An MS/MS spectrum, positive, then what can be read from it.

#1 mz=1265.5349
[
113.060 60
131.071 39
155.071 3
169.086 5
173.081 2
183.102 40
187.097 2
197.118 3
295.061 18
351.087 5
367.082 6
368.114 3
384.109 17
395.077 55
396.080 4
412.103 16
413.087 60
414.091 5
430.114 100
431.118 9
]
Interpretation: Small ions: 131.071 C6H11O3+, 113.060 C6H9O2+. Retention time: 7.2 min.

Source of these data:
Organism or sample type: Streptomyces sp.
Mass spectrometer: Q Exactive
Study design: Culture extracts of about 100 Streptomyces strains grown on ISP-2 agar medium were profiled by untargeted LC-MS/MS to expand public MS/MS data on actinomycete natural products. The design is a survey of many strains, with no treatment comparison.
Preparation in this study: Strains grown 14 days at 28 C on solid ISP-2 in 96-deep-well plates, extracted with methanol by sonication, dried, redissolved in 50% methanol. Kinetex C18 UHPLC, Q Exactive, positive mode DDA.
Material: culture extract
Medium: ISP-2 agar
Extract: methanol
Time: 14 days
Method: C18 reversed phase, positive mode DDA, Q Exactive
Project: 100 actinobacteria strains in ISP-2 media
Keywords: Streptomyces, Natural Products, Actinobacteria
